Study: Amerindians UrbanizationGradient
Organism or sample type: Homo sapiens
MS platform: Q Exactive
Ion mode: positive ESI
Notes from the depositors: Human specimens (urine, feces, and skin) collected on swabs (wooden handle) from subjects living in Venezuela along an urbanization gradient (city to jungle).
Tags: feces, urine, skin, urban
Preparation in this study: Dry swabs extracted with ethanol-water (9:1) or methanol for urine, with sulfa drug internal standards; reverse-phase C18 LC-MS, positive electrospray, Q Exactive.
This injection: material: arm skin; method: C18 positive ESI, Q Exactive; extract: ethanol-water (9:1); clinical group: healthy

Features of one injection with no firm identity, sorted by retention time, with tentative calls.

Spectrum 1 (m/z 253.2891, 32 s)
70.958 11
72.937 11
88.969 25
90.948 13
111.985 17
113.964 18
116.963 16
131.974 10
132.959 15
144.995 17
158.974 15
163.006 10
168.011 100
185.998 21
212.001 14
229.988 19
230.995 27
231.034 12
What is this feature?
Ion formula C18H37+; adduct and structure open. This scan alone may not settle the call. Much of the strong signal is not assigned to this ion.

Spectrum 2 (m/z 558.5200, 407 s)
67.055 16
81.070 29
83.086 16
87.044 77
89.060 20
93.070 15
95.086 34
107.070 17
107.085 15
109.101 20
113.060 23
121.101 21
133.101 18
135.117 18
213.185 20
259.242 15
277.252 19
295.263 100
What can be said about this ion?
By mass alone: 135.117 C10H15+, 109.101 C8H13+, 107.085 C8H11+, 107.070 C4H11O3+, 95.086 C7H11+, 93.070 C7H9+, 89.060 C4H9O2+, 87.044 C4H7O2+, 83.086 C6H11+, 81.070 C6H9+, 67.055 C5H7+. Commonly read as 89.060 (polyethylene glycol unit), though other structures fit. Formula candidates: C32H68N3O4+, score 0.11. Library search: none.

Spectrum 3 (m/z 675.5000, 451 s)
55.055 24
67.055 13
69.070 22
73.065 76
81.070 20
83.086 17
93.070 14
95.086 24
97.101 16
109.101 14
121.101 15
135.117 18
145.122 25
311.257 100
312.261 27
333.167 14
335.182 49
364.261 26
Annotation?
By mass alone: 135.117 C10H15+, 109.101 C8H13+, 97.101 C7H13+, 95.086 C7H11+, 93.070 C7H9+, 83.086 C6H11+, 81.070 C6H9+, 73.065 C4H9O+, 69.070 C5H9+, 67.055 C5H7+, 55.055 C4H7+. Formula: undetermined. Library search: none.

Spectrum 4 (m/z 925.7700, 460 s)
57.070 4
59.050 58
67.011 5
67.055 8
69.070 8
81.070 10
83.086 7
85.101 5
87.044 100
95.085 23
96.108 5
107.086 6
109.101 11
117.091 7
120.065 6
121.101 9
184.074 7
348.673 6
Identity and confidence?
By mass alone: 120.065 C4H10NO3+, 109.101 C8H13+, 107.086 C8H11+, 95.085 C7H11+, 87.044 C4H7O2+, 85.101 C6H13+, 83.086 C6H11+, 81.070 C6H9+, 69.070 C5H9+, 67.055 C5H7+, 59.050 C3H7O+. Formula: undetermined. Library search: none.
